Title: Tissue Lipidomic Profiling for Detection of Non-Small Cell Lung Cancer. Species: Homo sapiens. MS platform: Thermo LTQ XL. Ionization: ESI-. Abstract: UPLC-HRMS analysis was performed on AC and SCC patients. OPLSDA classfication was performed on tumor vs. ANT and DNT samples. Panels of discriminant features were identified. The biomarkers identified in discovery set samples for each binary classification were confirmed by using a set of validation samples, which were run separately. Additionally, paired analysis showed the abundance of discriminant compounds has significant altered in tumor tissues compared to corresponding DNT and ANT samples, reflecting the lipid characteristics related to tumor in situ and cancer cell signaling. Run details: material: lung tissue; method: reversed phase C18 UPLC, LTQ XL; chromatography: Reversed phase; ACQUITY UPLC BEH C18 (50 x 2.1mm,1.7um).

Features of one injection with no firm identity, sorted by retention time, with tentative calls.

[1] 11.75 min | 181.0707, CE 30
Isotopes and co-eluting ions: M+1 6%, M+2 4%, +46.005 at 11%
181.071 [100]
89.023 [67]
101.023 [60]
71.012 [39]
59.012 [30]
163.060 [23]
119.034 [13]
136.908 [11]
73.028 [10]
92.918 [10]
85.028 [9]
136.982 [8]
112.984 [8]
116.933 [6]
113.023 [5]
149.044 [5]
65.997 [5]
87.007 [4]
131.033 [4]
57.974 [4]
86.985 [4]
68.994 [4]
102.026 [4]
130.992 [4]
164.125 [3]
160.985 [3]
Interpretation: Best ion formula, uncertain: C6H13O6-. The call may need more than this one scan.

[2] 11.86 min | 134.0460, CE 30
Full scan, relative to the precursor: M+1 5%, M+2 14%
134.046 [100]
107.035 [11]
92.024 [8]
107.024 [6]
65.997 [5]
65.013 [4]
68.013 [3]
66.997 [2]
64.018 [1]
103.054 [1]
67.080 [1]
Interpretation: Mass differences fit HCN to 107.035. Small ions: 107.035 C3H7O4-.

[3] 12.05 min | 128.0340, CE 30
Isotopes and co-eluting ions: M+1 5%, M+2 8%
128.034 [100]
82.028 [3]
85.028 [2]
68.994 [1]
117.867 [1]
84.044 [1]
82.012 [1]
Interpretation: Mass differences fit HNCO to 85.028, CO2 to 84.044, CH2O2 to 82.028.

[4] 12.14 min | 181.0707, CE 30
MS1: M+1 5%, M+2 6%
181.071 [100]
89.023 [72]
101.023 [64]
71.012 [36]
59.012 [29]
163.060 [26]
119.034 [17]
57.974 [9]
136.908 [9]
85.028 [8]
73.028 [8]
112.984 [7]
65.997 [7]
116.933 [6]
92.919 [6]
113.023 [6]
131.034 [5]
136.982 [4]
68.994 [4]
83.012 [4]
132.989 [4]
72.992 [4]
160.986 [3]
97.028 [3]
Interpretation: Best ion formula, uncertain: C6H13O6-. The call may need more than this one scan.

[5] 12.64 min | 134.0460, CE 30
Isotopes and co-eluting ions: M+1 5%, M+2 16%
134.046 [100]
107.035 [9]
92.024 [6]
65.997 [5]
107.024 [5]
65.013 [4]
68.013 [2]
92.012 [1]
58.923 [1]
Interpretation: Mass differences fit HCN to 107.035. Small ions: 107.035 C3H7O4-.

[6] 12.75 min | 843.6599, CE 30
337.311 [100] <C22H41O2->
168.042 [86] <C4H11NO4P->
152.995 [68]
783.639 [60] <C45H88N2O6P- (loss of C2H4O2)>
78.958 [58]
338.314 [47]
281.248 [41] <C18H33O2->
282.252 [14]
473.303 [14] <C25H46O6P->
784.640 [12]
491.311 [8]
474.306 [6]
96.968 [6]
492.312 [6]
153.998 [3]
339.320 [3]
417.239 [3]
87.074 [2]
744.406 [2]
Interpretation: Likely formula C45H89N2O6P ([M+CH3COO]-, ion C47H92N2O8P-). Estimated probability 0.76. The spectrum may be mixed.

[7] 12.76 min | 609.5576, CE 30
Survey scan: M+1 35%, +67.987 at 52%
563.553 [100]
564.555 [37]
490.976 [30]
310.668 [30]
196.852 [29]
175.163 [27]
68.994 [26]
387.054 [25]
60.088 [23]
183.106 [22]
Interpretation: Best ion formula, uncertain: C37H73N2O4-. Much of the strong signal is not assigned to this ion.

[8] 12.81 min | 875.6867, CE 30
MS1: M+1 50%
168.042 [100] <C4H11NO4P->
815.666 [40] <C46H92N2O7P- (loss of C2H4O2)>
78.957 [26]
816.670 [7]
122.984 [3]
112.984 [3]
Interpretation: Likely the lipid SM 42:1;O3 (C47H95N2O7P, [M+HCOO]-). Estimated probability 0.82.
